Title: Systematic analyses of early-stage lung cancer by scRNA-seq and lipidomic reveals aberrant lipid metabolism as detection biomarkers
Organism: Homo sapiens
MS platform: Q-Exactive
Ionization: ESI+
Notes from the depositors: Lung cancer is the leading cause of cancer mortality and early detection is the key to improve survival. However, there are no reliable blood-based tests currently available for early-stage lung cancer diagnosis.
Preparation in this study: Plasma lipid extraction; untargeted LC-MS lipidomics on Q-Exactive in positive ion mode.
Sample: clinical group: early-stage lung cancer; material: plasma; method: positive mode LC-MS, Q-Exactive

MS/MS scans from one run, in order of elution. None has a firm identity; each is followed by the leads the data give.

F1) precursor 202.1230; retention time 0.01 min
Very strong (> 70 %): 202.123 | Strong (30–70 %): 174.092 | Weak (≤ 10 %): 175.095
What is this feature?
[M+H]+ of C13H15NO; best candidate, uncertain: 6-ethoxy-2,4-dimethylquinoline, CCOc1ccc2nc(C)cc(C)c2c1.
Ranked candidates for C13H15NO [M+H]+: 6-ethoxy-2,4-dimethylquinoline, CCOc1ccc2nc(C)cc(C)c2c1, p=66% | something else, p=34%

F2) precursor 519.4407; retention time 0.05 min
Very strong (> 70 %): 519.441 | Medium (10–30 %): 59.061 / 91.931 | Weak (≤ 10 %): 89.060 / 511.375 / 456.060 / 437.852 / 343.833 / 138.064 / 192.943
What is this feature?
Best ion formula, uncertain: C31H60NaO4+. This ion alone may not settle the call.

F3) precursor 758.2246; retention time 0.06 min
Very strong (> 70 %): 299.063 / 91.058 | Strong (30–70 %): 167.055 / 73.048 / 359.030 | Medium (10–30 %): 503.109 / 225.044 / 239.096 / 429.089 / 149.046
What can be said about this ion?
No confident match or formula.

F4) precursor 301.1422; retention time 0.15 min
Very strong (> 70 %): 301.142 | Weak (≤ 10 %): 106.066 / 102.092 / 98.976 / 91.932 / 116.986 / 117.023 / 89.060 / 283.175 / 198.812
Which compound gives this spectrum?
Small ions: 106.066 C7H8N+, 89.060 C4H9O2+. Possible markers: 89.060 (polyethylene glycol unit).

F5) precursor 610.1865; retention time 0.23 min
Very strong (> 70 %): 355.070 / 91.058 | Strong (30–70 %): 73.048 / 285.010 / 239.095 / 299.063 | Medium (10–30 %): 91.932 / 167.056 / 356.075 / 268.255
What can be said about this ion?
Likely siloxane background ion.

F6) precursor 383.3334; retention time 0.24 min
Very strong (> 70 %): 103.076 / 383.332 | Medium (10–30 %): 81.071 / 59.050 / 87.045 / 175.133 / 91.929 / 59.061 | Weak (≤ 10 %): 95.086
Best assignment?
Small ions: 87.045 C4H7O2+, 81.071 C6H9+, 59.050 C3H7O+.

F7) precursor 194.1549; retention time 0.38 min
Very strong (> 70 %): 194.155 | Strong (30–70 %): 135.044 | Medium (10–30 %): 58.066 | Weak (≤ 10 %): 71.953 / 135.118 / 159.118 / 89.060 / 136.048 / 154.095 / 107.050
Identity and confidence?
Ion C12H20NO+, likely [M+H]+ of C12H19NO; structure open.

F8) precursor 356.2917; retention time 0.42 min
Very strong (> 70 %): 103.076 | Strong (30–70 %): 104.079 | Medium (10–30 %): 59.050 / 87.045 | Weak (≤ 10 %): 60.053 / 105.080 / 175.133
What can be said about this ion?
Ion C17H40NO6+, likely [M+NH4]+ of C17H36O6; structure open. The selected precursor is its M+2 isotope peak.

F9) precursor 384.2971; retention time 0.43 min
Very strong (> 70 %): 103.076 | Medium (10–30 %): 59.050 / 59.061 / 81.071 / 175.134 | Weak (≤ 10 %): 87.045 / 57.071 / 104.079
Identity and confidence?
Ranked ion formulas (unconfirmed): C19H38N5O3+ (81% of fragment height). Small ions: 81.071 C6H9+, 59.061 C2H7N2+, 59.050 C3H7O+.

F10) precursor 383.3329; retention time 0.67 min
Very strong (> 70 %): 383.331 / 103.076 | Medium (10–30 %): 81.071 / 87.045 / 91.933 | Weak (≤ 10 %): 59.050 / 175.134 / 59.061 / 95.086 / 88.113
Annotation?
Best ion formula, uncertain: C27H43O+. The call may need more than this one scan. Some main peaks are unassigned, so the spectrum may be mixed.

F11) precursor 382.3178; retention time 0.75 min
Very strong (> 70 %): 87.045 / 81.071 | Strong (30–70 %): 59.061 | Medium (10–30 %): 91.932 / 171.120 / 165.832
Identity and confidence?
Small ions: 87.045 C4H7O2+, 81.071 C6H9+, 59.061 C2H7N2+.

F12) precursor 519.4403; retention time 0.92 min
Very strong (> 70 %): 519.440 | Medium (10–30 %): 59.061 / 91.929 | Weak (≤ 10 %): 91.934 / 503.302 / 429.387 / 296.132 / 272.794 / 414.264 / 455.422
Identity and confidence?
Best ion formula, uncertain: C31H60NaO4+. This ion alone may not settle the call.

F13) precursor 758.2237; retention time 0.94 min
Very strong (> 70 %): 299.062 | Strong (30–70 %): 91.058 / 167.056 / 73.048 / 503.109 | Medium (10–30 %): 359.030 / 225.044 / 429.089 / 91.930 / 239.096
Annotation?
Likely siloxane background ion.

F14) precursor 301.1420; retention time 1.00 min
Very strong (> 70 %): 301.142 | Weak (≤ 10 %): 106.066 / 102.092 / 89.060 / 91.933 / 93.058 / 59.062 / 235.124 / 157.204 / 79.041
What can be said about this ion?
Small ions: 106.066 C7H8N+, 89.060 C4H9O2+, 59.062 C2H7N2+. Possible markers: 89.060 (polyethylene glycol unit).

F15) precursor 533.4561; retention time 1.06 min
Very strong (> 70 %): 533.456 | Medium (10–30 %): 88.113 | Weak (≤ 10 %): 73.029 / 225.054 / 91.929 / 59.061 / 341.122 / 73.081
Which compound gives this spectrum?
The ion is C32H62NaO4+. This ion alone may not settle the call.
